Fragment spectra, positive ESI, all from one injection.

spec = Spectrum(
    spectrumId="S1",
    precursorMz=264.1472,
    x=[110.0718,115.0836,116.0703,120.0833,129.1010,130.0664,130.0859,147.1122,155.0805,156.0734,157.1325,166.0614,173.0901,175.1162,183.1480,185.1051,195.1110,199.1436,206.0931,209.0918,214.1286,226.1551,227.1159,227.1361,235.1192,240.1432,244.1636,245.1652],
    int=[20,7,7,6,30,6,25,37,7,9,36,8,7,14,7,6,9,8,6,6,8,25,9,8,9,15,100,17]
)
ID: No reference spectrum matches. Formula: undetermined. Fragments with one fitting formula: 147.1122 C6H15N2O2+, 130.0859 C6H12NO2+, 116.0703 C5H10NO2+. It comes off at 2.0 min.

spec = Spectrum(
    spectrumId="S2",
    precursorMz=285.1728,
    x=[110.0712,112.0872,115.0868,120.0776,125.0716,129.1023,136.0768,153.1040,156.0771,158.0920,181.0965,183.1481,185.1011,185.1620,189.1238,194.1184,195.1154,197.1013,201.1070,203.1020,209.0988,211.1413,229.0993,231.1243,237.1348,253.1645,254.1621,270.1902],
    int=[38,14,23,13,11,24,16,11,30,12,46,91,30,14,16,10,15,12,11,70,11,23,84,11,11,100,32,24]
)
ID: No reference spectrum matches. Formula: undetermined. Fragments with one fitting formula: 129.1023 C6H13N2O+, 115.0868 C5H11N2O+. It comes off at 2.1 min.

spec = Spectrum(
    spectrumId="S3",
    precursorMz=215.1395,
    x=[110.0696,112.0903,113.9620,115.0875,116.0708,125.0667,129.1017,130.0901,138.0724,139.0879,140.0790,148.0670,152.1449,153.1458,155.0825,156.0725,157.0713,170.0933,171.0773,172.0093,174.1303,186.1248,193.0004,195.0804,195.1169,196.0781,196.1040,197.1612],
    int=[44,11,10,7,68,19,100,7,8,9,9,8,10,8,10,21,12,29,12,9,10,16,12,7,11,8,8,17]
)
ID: Tentative composition C10H19N2O3+. Possibly formed in the source. It comes off at 2.1 min.
Peaks: 116.0708: C5H10NO2+ loss of C5H9NO | 129.1017: C6H13N2O+ loss of C4H6O2

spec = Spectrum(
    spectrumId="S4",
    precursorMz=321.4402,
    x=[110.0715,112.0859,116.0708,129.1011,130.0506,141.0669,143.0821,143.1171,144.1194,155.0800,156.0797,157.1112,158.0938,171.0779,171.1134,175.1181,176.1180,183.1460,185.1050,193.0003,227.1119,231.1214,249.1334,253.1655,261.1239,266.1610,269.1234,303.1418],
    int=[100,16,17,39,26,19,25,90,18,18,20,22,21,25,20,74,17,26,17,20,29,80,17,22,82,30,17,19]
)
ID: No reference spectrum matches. Formula: undetermined. Fragments with one fitting formula: 116.0708 C5H10NO2+, 112.0859 C5H10N3+. It comes off at 2.1 min.

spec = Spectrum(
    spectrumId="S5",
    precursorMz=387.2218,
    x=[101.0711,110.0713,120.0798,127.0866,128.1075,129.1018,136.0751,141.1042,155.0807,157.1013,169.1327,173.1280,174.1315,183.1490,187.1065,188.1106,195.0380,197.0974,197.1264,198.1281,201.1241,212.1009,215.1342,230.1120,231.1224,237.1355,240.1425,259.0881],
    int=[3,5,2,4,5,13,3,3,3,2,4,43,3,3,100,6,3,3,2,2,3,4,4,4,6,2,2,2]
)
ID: Tentative composition C17H31N4O6+. It comes off at 2.1 min.
Peaks: 110.0713: C5H8N3+ | 129.1018: C6H13N2O+ | 173.1280: C8H17N2O2+ | 187.1065: C8H15N2O3+ | 231.1224: C11H19O5+ loss of C6H12N4O

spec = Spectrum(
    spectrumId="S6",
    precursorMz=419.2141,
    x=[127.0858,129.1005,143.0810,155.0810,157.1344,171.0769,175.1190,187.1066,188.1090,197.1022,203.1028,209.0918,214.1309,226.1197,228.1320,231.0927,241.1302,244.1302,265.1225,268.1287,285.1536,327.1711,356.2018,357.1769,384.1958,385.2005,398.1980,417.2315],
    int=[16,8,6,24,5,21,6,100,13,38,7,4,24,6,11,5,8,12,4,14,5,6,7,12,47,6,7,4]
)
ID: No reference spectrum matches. Formula: undetermined. Fragments with one fitting formula: 155.0810 C7H11N2O2+, 143.0810 C6H11N2O2+. It comes off at 2.1 min.

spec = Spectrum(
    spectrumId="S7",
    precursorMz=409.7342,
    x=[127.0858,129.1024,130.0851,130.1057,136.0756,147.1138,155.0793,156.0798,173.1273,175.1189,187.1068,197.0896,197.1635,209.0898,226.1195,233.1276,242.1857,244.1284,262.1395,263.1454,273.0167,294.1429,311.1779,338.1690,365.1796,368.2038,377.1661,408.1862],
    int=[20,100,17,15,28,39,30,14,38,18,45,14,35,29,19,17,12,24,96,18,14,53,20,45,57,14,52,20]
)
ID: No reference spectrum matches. Formula: undetermined. Fragments with one fitting formula: 136.0756 C8H10NO+, 129.1024 C6H13N2O+. Often a marker: 136.0756 (tyrosine immonium); isomers are possible. It comes off at 2.1 min.

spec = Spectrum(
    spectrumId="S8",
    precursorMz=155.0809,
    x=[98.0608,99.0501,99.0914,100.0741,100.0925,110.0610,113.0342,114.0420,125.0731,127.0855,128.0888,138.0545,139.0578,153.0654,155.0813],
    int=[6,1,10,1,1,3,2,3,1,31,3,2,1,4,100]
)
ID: Likely Cyclo-prolylglycine, O=C1NCC(=O)N2CCCC12 or a close isomer (C7H10N2O2, [M+H]+). Likely class: Carboxylic acids and derivatives. It comes off at 2.1 min.
Possible structures for C7H10N2O2 [M+H]+ (probability): Cyclo-prolylglycine, O=C1NCC(=O)N2CCCC12 (0.87) | 1-prop-2-enylpiperazine-2,5-dione, C=CCN1CC(=O)NCC1=O (0.04) | something else (0.09)
Peaks: 99.0914: C5H11N2+ loss of C2O2 | 113.0342: C4H5N2O2+ loss of C3H6 | 127.0855: C6H11N2O+ loss of CO | 138.0545: C7H8NO2+ loss of NH3 | 155.0813: precursor

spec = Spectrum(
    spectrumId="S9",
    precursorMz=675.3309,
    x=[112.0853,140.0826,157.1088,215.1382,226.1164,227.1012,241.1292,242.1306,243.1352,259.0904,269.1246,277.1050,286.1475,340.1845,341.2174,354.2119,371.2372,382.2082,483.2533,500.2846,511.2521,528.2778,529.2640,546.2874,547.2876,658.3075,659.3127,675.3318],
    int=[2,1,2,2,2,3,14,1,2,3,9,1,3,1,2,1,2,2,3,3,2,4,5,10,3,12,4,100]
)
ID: C27H47N8O12+; most likely C27H46N8O12 as [M+H]+. No structure assigned. Likely class: Polypeptides. It comes off at 2.2 min.
Possible structures for C27H46N8O12 [M+H]+ (probability): CC(C)CC(NC(=O)C(CCC(=O)O)NC(=O)C(N)CCCN=C(N)N)C(=O)NC(CCC(=O)O)C(=O)NC(CCC(=O)O)C(=O)O (0.16) | CCC(C)C(NC(=O)C(CCC(=O)O)NC(=O)C(N)CCCNC(=N)N)C(=O)NC(CCC(=O)O)C(=O)NC(CCC(=O)O)C(=O)O (in silico) (0.05) | something else (0.79)
Peaks: 215.1382: C10H19N2O3+ | 227.1012: C10H15N2O4+ | 241.1292: C10H17N4O3+ | 259.0904: C10H15N2O6+ | 277.1050: C15H17O5+ | 286.1475: C10H24NO8+ | 340.1845: C16H26N3O5+ | 382.2082: C17H28N5O5+ | 547.2876: C26H39N6O7+ loss of CH8N2O5 | 675.3318: precursor

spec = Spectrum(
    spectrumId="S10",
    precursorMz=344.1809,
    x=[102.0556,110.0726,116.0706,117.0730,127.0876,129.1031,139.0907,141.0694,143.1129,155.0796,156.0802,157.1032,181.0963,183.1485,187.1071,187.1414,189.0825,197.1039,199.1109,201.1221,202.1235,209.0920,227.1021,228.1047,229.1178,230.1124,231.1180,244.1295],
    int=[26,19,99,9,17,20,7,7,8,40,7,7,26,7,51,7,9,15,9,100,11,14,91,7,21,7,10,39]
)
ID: Tentative composition C15H26N3O6+. It comes off at 2.2 min.
Peaks: 116.0706: C5H10NO2+ | 141.0694: C11H9+ | 181.0963: C9H13N2O2+ loss of C6H13NO4 | 183.1485: C10H19N2O+ loss of C5H7NO5 | 187.1071: C8H15N2O3+ loss of C7H11NO3 | 197.1039: C10H15NO3+• | 199.1109: C14H15O+ loss of CH11N3O5 | 201.1221: C9H17N2O3+ loss of C6H9NO3 | 209.0920: C10H13N2O3+ loss of C5H13NO3 | 227.1021: C10H15N2O4+ loss of C5H11NO2 | 229.1178: C10H17N2O4+ loss of C5H9NO2 | 230.1124: C9H16N3O4+ loss of C6H10O2

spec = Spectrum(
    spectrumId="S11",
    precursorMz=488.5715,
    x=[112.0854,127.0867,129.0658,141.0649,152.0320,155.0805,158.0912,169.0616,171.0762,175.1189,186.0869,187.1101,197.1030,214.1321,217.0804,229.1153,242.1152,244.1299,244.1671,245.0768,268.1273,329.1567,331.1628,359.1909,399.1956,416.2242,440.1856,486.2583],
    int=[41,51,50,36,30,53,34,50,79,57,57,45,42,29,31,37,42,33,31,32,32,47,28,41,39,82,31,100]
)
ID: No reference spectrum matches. Formula: undetermined. Fragments with one fitting formula: 158.0912 C6H12N3O2+, 141.0649 C6H9N2O2+, 127.0867 C6H11N2O+. It comes off at 2.2 min.

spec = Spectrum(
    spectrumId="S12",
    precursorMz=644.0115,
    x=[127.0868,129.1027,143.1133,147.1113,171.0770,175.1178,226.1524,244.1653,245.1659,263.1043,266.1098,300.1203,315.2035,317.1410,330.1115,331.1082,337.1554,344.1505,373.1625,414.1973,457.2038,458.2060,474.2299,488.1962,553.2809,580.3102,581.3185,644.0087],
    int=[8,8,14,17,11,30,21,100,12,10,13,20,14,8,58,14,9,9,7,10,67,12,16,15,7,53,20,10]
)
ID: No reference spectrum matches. Formula: undetermined. Fragments with one fitting formula: 147.1113 C6H15N2O2+, 127.0868 C6H11N2O+. It comes off at 2.2 min.

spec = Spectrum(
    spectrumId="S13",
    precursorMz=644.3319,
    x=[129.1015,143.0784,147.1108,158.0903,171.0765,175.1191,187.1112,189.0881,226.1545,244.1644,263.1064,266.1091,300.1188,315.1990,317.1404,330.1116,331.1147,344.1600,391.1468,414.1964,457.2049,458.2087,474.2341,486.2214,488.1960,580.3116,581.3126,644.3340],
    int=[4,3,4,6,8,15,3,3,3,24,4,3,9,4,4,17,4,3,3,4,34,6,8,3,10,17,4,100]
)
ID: Tentative composition C26H46N9O10+. This scan alone may not settle the call. It comes off at 2.3 min.
Peaks: 129.1015: C6H13N2O+ | 171.0765: C7H11N2O3+ | 175.1191: C6H15N4O2+ | 187.1112: C13H15O+ | 189.0881: C8H9N6+ | 226.1545: C11H20N3O2+ | 244.1644: C11H22N3O3+ | 263.1064: C18H15O2+ | 315.1990: C9H27N6O6+ | 317.1404: C7H21N6O8+ | 414.1964: C17H28N5O7+ | 488.1960: C19H30N5O10+ loss of C7H16N4 | 644.3340: precursor

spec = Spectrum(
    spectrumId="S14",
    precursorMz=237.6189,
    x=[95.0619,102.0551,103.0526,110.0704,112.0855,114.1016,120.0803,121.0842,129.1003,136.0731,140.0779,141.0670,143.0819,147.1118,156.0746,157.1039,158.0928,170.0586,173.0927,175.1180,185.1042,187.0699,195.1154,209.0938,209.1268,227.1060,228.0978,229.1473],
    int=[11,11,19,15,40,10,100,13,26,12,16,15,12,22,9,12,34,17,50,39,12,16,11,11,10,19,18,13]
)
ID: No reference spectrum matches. Formula: undetermined. It comes off at 2.3 min.

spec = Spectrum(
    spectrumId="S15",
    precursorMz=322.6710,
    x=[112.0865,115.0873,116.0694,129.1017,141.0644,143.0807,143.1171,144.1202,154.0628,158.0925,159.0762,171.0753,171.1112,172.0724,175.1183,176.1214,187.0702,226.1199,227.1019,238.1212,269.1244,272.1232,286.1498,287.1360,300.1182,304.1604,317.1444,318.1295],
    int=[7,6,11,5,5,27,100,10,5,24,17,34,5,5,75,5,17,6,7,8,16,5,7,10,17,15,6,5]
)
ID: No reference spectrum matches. Formula: undetermined. Fragments with one fitting formula: 116.0694 C5H10NO2+. It comes off at 2.3 min.

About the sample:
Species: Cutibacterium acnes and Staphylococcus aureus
MS platform: maXis
Treatment: coculture
Strain: KPA171202 and JE2
Material: culture supernatant XAD16 extract
Method: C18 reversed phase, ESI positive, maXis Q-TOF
Setting: anaerobic culture
Medium: BHI liquid medium
Data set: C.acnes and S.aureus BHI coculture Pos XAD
